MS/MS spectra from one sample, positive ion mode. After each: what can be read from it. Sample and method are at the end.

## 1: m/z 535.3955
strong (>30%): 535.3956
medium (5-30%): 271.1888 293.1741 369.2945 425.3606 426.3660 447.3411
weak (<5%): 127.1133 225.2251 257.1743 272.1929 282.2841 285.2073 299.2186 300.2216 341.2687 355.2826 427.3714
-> Main product ions: 369.2945 C20H42NaO4+, 285.2073 C16H29O4+. Ion formula probably C30H56NaO6+. Retention time: 11.0 min.

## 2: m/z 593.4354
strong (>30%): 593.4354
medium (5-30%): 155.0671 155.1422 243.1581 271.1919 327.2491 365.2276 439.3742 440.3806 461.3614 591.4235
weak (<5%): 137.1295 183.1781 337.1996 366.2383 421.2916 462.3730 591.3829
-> Assigned ions: 461.3614 C27H50NaO4+, 365.2276 C19H34NaO5+, 155.1422 C10H19O+, 155.0671 C6H12NaO3+. Ion formula probably C33H62NaO7+. Retention time: 10.9 min.

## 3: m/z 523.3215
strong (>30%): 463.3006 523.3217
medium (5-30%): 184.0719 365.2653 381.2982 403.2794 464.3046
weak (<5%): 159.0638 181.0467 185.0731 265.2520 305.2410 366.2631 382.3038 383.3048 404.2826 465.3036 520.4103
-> Tentatively 2,3-diacetyloxypropyl 12-acetyloxyoctadecanoate, CCCCCCC(CCCCCCCCCCC(=O)OCC(COC(C)=O)OC(C)=O)OC(C)=O or a related isomer (C27H48O8, [M+Na]+). Retention time: 9.2 min.
Chance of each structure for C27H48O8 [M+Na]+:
  2,3-diacetyloxypropyl 12-acetyloxyoctadecanoate, CCCCCCC(CCCCCCCCCCC(=O)OCC(COC(C)=O)OC(C)=O)OC(C)=O 37%
  1,3-diacetyloxypropan-2-yl 12-acetyloxyoctadecanoate, CCCCCCC(CCCCCCCCCCC(=O)OC(COC(C)=O)COC(C)=O)OC(C)=O 7%
  CCCCCCCC(CCCCCCCCCC(=O)OCC(COC(C)=O)OC(C)=O)OC(C)=O 6%
  2,3-diacetyloxypropyl 3-acetyloxyoctadecanoate, CCCCCCCCCCCCCCCC(CC(=O)OCC(COC(C)=O)OC(C)=O)OC(C)=O 3%
  none of these 47%

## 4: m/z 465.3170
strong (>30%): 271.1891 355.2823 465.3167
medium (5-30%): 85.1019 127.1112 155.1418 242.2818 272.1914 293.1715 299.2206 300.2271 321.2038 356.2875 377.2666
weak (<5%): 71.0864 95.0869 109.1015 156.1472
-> Ion formula probably C25H46NaO6+. Retention time: 9.9 min.

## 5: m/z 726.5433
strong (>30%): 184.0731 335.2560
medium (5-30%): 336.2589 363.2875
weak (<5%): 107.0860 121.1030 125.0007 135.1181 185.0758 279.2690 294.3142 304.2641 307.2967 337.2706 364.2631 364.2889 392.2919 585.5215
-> A weak lead: PE O-36:4, C41H76NO7P, [M+H]+. Retention time: 10.9 min.

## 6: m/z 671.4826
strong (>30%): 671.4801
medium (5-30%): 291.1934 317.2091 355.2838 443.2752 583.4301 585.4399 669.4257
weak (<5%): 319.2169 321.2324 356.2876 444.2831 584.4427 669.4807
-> Ion formula probably C39H68NaO7+. Retention time: 11.0 min.

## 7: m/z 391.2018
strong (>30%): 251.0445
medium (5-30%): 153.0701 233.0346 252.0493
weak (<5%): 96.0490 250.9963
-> Main product ions: 251.0445 C12H12O4P+, 233.0346 C12H10O3P+. Tentatively Isodecyl diphenyl phosphate, CC(C)CCCCCCCOP(=O)(Oc1ccccc1)Oc1ccccc1 or a related isomer (C22H31O4P, [M+H]+). Retention time: 8.8 min.
Chance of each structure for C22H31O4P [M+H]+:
  Isodecyl diphenyl phosphate, CC(C)CCCCCCCOP(=O)(Oc1ccccc1)Oc1ccccc1 22%
  none of these 78%

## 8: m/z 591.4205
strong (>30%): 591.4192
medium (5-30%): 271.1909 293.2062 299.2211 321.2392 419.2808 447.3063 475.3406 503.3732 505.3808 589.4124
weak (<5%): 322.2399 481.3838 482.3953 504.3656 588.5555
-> Ion C33H60NaO7+, likely [M+Na]+ of C33H60O7; structure open. Retention time: 10.3 min.

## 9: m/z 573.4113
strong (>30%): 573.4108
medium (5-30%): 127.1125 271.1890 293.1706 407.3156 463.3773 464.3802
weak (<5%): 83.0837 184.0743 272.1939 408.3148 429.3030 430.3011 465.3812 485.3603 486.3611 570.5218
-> Fragment formulas: 293.1706 C15H26NaO4+, 127.1125 C8H15O+, 83.0837 C6H11+. Ion formula probably C33H58NaO6+. Retention time: 10.9 min.

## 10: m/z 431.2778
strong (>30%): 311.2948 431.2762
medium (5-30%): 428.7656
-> Composition C26H39O5+; not identified further. A better scan would help confirm this. Retention time: 8.1 min.

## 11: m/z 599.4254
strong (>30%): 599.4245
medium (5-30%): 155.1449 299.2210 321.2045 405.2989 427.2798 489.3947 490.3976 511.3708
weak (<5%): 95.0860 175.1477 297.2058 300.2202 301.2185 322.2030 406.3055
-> Ion formula probably C35H60NaO6+. Retention time: 11.0 min.

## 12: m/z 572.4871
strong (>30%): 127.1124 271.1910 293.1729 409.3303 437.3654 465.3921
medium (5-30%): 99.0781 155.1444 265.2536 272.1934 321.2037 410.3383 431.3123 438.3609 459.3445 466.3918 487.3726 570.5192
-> Ion formula probably C33H66NO6+. Retention time: 11.3 min.

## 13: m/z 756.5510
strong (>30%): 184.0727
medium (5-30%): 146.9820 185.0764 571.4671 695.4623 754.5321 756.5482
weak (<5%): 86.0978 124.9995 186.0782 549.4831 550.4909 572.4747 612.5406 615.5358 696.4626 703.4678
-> Main product ions: 571.4671 C37H63O4+, 184.0727 C5H15NO4P+. Ion C42H79NO8P+, likely [M+H]+ of C42H78NO8P; structure open. Class: Glycerophospholipids. Retention time: 10.5 min.

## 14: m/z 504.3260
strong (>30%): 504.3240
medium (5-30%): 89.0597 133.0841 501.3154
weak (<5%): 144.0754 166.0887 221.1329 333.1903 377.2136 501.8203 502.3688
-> Ion C27H47NNaO6+, likely [M+Na]+ of C27H47NO6; structure open. Another ion of the same compound would help confirm this. Retention time: 8.4 min.

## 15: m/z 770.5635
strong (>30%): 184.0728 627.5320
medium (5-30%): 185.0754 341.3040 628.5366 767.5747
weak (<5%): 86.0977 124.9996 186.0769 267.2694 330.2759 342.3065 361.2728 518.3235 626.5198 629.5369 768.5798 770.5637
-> Fragments: 341.3040 C21H41O3+, 184.0728 C5H15NO4P+. Ion formula probably C43H81NO8P+. Retention time: 10.4 min.

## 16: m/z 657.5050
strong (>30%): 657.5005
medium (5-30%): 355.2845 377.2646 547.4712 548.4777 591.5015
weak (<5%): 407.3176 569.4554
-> Ranked ion formulas (unconfirmed): C41H69O6+ (score 0.33, explains 100%). Retention time: 12.6 min.

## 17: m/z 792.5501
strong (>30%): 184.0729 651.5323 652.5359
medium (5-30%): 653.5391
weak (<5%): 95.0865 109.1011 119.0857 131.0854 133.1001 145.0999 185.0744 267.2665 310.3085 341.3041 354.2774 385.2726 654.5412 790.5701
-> Composition C45H79NO8P+; not identified further. Retention time: 10.0 min.

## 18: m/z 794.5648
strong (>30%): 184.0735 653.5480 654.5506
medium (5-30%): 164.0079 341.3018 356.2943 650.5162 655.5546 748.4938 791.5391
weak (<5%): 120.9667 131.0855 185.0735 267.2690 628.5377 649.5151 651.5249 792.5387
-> Composition C45H81NO8P+; not identified further. Retention time: 10.8 min.

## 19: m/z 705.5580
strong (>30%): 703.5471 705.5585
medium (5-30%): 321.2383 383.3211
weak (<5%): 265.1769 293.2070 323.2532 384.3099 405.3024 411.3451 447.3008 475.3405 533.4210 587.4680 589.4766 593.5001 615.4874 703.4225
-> Ranked ion formulas (unconfirmed): C38H77N2O9+ (score 0.18, explains 87%). Retention time: 12.2 min.

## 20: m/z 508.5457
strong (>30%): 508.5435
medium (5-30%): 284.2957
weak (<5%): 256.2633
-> Ion C34H70NO+, likely [M+H]+ of C34H69NO; structure open. Retention time: 11.8 min.
Chance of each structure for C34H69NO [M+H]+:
  N-octadecylhexadecanamide, CCCCCCCCCCCCCCCCCCNC(=O)CCCCCCCCCCCCCCC 30%
  N-hexadecyloctadecanamide, CCCCCCCCCCCCCCCCCC(=O)NCCCCCCCCCCCCCCCC 23%
  none of these 47%

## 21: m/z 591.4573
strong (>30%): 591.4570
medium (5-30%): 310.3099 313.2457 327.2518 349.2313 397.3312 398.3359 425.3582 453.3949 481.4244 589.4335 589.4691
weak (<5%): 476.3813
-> Ion formula probably C34H64NaO6+. Retention time: 12.0 min.

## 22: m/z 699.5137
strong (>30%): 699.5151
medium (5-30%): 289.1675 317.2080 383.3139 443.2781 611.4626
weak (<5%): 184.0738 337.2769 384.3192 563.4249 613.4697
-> Ranked ion formulas (unconfirmed): C36H76O10P+ (score 0.08, explains 100%). Retention time: 11.5 min.

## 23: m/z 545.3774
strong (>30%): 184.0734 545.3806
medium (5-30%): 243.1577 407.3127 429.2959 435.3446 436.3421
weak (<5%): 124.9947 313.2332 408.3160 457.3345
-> Ranked ion formulas (unconfirmed): C28H53N2O8+ (score 0.10, explains 100%). Retention time: 10.5 min.

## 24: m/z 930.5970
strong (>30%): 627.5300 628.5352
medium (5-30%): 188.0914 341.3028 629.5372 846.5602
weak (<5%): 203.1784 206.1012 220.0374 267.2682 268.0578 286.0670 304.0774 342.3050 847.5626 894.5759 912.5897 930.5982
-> Fragments: 341.3028 C21H41O3+, 188.0914 C8H14NO4+. Ion C49H89NO13P+, likely [M+H]+ of C49H88NO13P; structure open. Class: Glycerophospholipids. Retention time: 8.8 min.
Chance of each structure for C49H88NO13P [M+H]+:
  CCCCCC=CCC=CCC=CCC=CCCCC(=O)OC(COC(=O)CCCCCCCCCCCCCCCCC)COP(=O)(O)OCCNCC1(O)OCC(O)C(O)C1O 30%
  none of these 70%

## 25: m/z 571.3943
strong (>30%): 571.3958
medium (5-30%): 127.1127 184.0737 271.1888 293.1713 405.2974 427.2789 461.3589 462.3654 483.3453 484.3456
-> Ranked ion formulas (unconfirmed): C35H55O6+ (score 0.36, explains 93%). Retention time: 10.6 min.

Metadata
Source given for the study: food metagenome
Mass spectrometer: maXis
Food description: herbed goat cheese
Extract: ethanol
Material: Cheese_goat_soft_not_bloomy
Method: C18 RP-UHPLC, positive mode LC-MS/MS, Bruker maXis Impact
Dataset: GFOP - Food - Plate22 grain complex
